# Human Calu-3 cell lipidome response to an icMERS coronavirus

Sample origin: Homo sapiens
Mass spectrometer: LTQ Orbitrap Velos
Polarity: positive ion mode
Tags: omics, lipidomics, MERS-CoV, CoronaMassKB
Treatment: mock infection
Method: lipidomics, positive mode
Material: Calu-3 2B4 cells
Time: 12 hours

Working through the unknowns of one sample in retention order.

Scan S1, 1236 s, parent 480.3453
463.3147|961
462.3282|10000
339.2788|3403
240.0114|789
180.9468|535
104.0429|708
Best ion formula, uncertain: C24H51NO6P+. This scan alone may not settle the call.

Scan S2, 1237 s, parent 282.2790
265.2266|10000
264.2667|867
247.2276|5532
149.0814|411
Best ion formula, uncertain: C18H36NO+. Much of the strong signal is not assigned to this ion.

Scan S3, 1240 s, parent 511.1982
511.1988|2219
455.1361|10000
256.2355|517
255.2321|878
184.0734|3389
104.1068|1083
Precursor loses C4H8 to 455.1361. Low-mass fragments fit 104.1068 C5H14NO+.

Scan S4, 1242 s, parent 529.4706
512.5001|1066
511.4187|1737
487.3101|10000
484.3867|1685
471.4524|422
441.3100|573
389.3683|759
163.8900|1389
The ion is C32H62N2NaO2+. This ion alone may not settle the call. Much of the strong signal is not assigned to this ion.

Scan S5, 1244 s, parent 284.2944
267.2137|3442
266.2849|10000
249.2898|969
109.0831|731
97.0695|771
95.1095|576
Best ion formula, uncertain: C18H38NO+. (p = 0.84).
Annotated peaks: 266.2849 = C18H36N+ loss of H2O

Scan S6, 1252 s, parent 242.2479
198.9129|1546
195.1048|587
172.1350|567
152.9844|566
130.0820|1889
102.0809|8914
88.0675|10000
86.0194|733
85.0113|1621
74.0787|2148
Best ion formula, uncertain: C15H32NO+. This scan alone may not settle the call.

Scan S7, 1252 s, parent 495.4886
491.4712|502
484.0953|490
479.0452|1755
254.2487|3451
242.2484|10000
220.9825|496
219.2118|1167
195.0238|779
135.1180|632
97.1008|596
Ranked ion formulas (unconfirmed): C31H63N2O2+ (49% of fragment height). If right, neutral C31H62N2O2, [M+H]+. If C31H63N2O2+: assigned ions: 254.2487 C16H32NO+, 242.2484 C15H32NO+, 219.2118 C16H27+, 135.1180 C10H15+, 97.1008 C7H13+.

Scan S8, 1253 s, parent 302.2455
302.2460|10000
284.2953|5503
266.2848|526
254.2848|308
The ion is C18H33NNaO+. This ion alone may not settle the call.

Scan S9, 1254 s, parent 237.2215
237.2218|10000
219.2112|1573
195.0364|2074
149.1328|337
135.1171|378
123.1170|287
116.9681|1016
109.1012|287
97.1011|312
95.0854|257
The ion is C16H29O+. (p = 0.99).
Annotated peaks: 237.2218 = C16H29O+ (precursor); 219.2112 = C16H27+ loss of H2O; 149.1328 = C11H17+ loss of C5H12O; 135.1171 = C10H15+ loss of C6H14O; 123.1170 = C9H15+ loss of C7H14O; 109.1012 = C8H13+ loss of C8H16O; 97.1011 = C7H13+ loss of C9H16O; 95.0854 = C7H11+ loss of C9H18O

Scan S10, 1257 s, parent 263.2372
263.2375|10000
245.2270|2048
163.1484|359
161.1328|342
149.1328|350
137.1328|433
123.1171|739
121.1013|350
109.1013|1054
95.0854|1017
Probably FA 18:2, C18H32O2, as [M+H-H2O]+. (p = 0.72).
Annotated peaks: 263.2375 = C18H31O+ (precursor); 245.2270 = C18H29+ loss of H2O; 163.1484 = C12H19+ loss of C6H12O; 161.1328 = C12H17+ loss of C6H14O; 149.1328 = C11H17+ loss of C7H14O; 137.1328 = C10H17+ loss of C8H14O; 123.1171 = C9H15+ loss of C9H16O; 121.1013 = C9H13+ loss of C9H18O; 109.1013 = C8H13+ loss of C10H18O; 95.0854 = C7H11+ loss of C11H20O

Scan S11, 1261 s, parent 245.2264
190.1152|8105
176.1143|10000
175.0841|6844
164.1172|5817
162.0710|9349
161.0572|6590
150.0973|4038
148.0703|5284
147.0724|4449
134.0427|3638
The ion is C18H29+. May be an in-source fragment. Much of the strong signal is not assigned to this ion.

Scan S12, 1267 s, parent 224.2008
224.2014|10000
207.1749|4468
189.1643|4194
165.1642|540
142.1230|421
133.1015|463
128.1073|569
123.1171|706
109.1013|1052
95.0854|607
A weak lead: FA 14:2 amide, C14H25NO, [M+H]+. (p = 0.75).
Annotated peaks: 224.2014 = C14H26NO+ (precursor); 207.1749 = C14H23O+ loss of NH3; 189.1643 = C14H21+ loss of H2O + NH3; 165.1642 = C12H21+ loss of C2H5NO; 142.1230 = C8H16NO+ loss of C6H10; 128.1073 = C7H14NO+ loss of C7H12; 123.1171 = C9H15+ loss of C5H11NO; 109.1013 = C8H13+ loss of C6H13NO; 95.0854 = C7H11+ loss of C7H15NO

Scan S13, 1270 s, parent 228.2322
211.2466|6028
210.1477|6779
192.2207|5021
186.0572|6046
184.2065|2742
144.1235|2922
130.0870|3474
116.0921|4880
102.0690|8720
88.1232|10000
Best ion formula, uncertain: C14H30NO+. This scan alone may not settle the call.

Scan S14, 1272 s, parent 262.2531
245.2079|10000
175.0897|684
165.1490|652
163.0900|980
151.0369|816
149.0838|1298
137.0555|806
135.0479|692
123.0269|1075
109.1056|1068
The ion is C18H32N+. This scan alone may not settle the call. Much of the strong signal is not assigned to this ion.

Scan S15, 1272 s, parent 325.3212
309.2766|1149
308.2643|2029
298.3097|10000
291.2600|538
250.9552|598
The ion is C20H41N2O+. This scan alone may not settle the call.

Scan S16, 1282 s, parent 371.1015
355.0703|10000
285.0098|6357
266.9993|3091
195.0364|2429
Reads as siloxane background ion. (p = 0.95)

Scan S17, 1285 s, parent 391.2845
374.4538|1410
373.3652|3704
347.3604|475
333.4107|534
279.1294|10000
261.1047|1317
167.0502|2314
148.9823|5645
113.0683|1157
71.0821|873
Best ion formula, uncertain: C24H39O4+. Much of the strong signal is not assigned to this ion.

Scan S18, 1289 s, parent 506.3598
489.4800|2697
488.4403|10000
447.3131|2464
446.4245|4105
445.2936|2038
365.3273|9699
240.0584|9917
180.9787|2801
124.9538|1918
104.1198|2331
The ion is C26H53NO6P+. This scan alone may not settle the call.

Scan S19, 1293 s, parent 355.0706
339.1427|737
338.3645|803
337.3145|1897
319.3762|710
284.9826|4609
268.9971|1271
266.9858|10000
Reads as siloxane background ion. This scan alone may not settle the call. (p = 0.93)

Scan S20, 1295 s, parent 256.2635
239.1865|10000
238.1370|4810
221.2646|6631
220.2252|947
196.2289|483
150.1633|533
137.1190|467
Best ion formula, uncertain: C16H34NO+. This scan alone may not settle the call. Much of the strong signal is not assigned to this ion.

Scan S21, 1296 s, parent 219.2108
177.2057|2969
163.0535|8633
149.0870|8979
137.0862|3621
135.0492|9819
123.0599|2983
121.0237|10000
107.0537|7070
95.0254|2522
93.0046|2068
The ion is C16H27+. This scan alone may not settle the call. Much of the strong signal is not assigned to this ion.

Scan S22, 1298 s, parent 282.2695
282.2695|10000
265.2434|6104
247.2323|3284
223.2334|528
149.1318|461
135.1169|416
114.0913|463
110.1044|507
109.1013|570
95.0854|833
Precursor loses NH3 to 265.2434, H2O + NH3 to 247.2323.

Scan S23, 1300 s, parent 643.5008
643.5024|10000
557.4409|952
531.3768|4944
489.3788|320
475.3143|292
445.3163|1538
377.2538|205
Ranked ion formulas (unconfirmed): C34H67N4O7+ (100% of fragment height).

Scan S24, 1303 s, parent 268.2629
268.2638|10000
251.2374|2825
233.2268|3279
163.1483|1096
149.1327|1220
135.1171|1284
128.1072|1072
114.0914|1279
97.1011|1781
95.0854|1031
A weak lead: FA 17:1 amide, C17H33NO, [M+H]+. (p = 0.74).
Annotated peaks: 268.2638 = C17H34NO+ (precursor); 251.2374 = C17H31O+ loss of NH3; 233.2268 = C17H29+ loss of H2O + NH3; 135.1171 = C10H15+ loss of C7H19NO; 128.1072 = C7H14NO+ loss of C10H20; 114.0914 = C6H12NO+ loss of C11H22; 97.1011 = C7H13+ loss of C10H21NO; 95.0854 = C7H11+ loss of C10H23NO

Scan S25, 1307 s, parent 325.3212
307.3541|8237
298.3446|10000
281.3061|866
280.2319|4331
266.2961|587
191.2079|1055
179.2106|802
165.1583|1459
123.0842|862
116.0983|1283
The ion is C20H41N2O+. This scan alone may not settle the call. Much of the strong signal is not assigned to this ion.

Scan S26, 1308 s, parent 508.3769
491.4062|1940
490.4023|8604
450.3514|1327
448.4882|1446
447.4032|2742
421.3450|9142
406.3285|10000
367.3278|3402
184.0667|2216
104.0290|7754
Best ion formula, uncertain: C26H55NO6P+.

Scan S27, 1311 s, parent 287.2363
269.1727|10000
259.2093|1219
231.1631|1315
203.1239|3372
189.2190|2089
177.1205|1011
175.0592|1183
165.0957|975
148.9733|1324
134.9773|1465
Best ion formula, uncertain: C20H31O+. This scan alone may not settle the call. Much of the strong signal is not assigned to this ion.

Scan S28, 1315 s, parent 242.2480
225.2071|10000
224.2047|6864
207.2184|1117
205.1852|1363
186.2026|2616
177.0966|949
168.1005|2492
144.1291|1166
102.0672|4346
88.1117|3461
Best ion formula, uncertain: C15H32NO+.

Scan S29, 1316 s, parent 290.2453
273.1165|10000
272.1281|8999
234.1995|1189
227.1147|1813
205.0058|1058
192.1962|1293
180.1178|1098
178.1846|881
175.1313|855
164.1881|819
The ion is C17H33NNaO+. This ion alone may not settle the call.

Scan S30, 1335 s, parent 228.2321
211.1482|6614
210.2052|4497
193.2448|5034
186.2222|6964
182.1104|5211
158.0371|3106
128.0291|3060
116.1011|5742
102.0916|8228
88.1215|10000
Best ion formula, uncertain: C14H30NO+. This scan alone may not settle the call.

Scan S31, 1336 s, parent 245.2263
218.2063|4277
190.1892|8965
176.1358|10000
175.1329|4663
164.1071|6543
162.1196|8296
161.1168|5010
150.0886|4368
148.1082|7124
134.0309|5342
The ion is C18H29+. This ion alone may not settle the call. Much of the strong signal is not assigned to this ion.

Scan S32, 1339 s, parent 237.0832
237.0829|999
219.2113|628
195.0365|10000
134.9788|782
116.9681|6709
Reads as calcium adduct ion (CaC8H21O3S+). (p = 0.93)

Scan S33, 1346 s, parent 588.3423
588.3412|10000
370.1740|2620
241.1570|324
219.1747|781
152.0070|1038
Likely CC(C)(C)c1cc(Cn2c(=O)[nH]c(=O)n(Cc3cc(C(C)(C)C)c(O)c(C(C)(C)C)c3)c2=O)cc(C(C)(C)C)c1O (C33H47N3O5, [M+Na]+). Class: Benzene and substituted derivatives. (p = 0.75).
Annotated peaks: 588.3412 = C33H47N3NaO5+ (precursor); 370.1740 = C18H25N3NaO4+; 241.1570 = C15H22NaO+; 219.1747 = C15H23O+ (*Cc1cc(C(C)(C)C)c(O)c(C(C)(C)C)c1); 152.0070 = C3H3N3NaO3+
Ranked candidates for C33H47N3O5 [M+Na]+: CC(C)(C)c1cc(Cn2c(=O)[nH]c(=O)n(Cc3cc(C(C)(C)C)c(O)c(C(C)(C)C)c3)c2=O)cc(C(C)(C)C)c1O (75%); not listed (25%)

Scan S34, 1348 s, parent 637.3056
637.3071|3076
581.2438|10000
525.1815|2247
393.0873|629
Precursor loses C4H8 to 581.2438. Ranked ion formulas (unconfirmed): C29H49O15+ (100% of fragment height). If right, neutral C29H48O15, [M+H]+. If C29H49O15+: main product ions: 581.2438 C25H41O15+, 525.1815 C21H33O15+, 393.0873 C11H21O15+.
